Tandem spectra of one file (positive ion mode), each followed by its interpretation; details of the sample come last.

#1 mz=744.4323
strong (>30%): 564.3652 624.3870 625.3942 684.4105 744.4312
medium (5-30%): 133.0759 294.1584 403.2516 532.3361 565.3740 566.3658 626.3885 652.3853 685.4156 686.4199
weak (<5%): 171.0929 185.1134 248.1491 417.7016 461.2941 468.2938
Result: Losses from the precursor: C2H4O2 to 684.4105. Low-mass fragments fit 133.0759 C8H9N2+. Retention time: 2.7 min.

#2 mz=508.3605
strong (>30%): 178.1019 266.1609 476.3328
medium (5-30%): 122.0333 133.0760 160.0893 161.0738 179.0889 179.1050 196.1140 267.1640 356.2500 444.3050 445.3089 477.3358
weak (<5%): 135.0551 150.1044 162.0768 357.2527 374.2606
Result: Losses from the precursor: CH4O to 476.3328. Low-mass fragments fit 133.0760 C8H9N2+. Retention time: 3.3 min.

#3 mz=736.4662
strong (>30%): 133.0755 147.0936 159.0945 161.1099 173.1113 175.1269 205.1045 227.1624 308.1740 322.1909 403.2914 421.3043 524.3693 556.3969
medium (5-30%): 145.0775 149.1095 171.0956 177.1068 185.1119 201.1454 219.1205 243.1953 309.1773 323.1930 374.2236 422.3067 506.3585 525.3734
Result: Low-mass fragments fit 133.0755 C8H9N2+. Retention time: 2.8 min.

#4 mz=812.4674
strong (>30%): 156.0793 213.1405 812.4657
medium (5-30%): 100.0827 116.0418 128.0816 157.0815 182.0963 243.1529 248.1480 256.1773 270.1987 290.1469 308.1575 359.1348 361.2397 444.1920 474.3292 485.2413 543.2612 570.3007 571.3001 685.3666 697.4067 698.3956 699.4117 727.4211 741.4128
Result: Low-mass fragments fit 128.0816 C5H10N3O+. Retention time: 3.0 min.

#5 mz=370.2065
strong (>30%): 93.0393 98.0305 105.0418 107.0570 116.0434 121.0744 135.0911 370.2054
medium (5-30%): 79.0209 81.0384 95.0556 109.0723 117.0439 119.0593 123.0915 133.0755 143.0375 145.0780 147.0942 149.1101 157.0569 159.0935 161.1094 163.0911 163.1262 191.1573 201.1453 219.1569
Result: Low-mass fragments fit 135.0911 C8H11N2+, 133.0755 C8H9N2+, 123.0915 C7H11N2+. Retention time: 2.9 min.

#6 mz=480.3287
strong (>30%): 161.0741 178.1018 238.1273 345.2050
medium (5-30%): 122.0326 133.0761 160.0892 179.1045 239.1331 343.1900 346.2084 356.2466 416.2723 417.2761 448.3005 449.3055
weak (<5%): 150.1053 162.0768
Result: Losses from the precursor: CH4O to 448.3005. Low-mass fragments fit 133.0761 C8H9N2+. Retention time: 2.2 min.

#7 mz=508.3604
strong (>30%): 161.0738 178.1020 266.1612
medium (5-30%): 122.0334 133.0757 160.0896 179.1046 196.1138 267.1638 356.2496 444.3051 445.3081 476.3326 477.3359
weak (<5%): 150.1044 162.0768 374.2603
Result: Losses from the precursor: CH4O to 476.3326. Low-mass fragments fit 133.0757 C8H9N2+. Retention time: 3.3 min.

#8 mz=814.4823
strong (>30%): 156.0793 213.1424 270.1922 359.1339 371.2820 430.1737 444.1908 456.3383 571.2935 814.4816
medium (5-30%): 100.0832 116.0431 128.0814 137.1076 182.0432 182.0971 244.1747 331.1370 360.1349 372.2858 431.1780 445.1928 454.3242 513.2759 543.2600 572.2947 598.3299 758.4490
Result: Low-mass fragments fit 137.1076 C8H13N2+, 128.0814 C5H10N3O+. Retention time: 2.8 min.

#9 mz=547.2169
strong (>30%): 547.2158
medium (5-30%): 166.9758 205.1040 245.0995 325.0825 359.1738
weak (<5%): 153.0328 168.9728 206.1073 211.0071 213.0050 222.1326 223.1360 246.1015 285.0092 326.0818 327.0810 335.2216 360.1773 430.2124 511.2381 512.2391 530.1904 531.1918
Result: Losses from the precursor: NH3 to 530.1904, HCl to 511.2381. Retention time: 2.9 min.

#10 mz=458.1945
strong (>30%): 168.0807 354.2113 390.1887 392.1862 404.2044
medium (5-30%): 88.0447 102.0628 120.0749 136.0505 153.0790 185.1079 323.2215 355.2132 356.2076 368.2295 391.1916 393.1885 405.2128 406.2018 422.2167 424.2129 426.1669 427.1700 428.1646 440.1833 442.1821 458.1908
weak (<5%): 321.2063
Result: Losses from the precursor: CH4O to 426.1669, HCl to 422.2167. Retention time: 3.3 min.

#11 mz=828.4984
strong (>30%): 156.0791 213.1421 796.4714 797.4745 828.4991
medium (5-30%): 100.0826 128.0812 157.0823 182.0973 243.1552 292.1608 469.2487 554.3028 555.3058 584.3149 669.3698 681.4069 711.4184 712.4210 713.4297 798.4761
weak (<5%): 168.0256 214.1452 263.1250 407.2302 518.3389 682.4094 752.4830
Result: Losses from the precursor: CH4O to 796.4714. Low-mass fragments fit 128.0812 C5H10N3O+. Retention time: 2.4 min.

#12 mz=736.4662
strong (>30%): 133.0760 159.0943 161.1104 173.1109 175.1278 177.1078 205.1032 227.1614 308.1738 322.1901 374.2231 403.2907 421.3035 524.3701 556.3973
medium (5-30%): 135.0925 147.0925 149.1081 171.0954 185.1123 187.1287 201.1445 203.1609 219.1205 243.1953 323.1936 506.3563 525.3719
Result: Low-mass fragments fit 133.0760 C8H9N2+. Retention time: 2.7 min.

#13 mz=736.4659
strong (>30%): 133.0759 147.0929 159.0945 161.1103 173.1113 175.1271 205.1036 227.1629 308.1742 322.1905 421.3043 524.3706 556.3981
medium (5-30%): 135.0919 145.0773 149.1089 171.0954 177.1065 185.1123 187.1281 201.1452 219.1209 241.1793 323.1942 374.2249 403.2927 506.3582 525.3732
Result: Low-mass fragments fit 135.0919 C8H11N2+, 133.0759 C8H9N2+. Retention time: 2.8 min.

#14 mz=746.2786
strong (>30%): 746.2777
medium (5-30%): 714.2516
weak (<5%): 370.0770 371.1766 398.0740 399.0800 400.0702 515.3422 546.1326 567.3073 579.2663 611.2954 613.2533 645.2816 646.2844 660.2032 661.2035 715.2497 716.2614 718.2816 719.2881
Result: Losses from the precursor: CO to 718.2816, CH4O to 714.2516. Retention time: 3.1 min.

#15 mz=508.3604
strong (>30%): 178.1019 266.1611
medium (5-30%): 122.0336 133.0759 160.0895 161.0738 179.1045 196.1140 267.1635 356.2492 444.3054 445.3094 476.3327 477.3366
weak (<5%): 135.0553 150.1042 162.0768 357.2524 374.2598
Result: Losses from the precursor: CH4O to 476.3327. Low-mass fragments fit 133.0759 C8H9N2+. Retention time: 3.3 min.

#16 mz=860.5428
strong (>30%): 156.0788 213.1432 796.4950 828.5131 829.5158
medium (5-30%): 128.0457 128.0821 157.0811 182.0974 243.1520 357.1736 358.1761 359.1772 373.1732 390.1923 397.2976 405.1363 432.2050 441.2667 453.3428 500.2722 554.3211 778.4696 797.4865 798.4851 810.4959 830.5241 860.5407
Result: Losses from the precursor: CH4O to 828.5131. Low-mass fragments fit 128.0821 C5H10N3O+. Retention time: 2.2 min.

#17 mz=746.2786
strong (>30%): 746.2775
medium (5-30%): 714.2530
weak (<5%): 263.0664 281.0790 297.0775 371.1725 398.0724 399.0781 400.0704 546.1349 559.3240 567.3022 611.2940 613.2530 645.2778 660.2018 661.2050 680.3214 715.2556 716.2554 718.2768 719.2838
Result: Losses from the precursor: CH4O to 714.2530. Ranked ion formulas (unconfirmed): C35H44N3O15+ (79% of fragment height). Retention time: 3.1 min.

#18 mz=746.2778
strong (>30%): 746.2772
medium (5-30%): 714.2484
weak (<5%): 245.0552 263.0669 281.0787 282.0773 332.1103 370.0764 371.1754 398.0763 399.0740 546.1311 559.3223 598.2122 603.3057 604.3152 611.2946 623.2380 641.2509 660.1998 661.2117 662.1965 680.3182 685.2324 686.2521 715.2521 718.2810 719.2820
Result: Losses from the precursor: CO to 718.2810, CH4O to 714.2484. Retention time: 3.0 min.

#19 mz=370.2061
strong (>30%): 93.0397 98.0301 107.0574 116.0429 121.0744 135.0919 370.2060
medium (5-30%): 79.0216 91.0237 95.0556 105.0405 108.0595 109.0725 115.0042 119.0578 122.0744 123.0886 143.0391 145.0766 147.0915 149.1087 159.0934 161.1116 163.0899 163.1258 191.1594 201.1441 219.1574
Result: Low-mass fragments fit 147.0915 C9H11N2+, 145.0766 C9H9N2+, 135.0919 C8H11N2+. Retention time: 2.9 min.

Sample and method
Organism: Moorena bouillonii
Instrument: impact HD
Run details: shrimp association: shrimp; latitude and longitude as deposited: 13.45 N, 144.66 E; setting: Guam; material: cyanobacterial biomass; extract: dichloromethane-methanol (2:1)
Title: Moorena bouillonii extracts
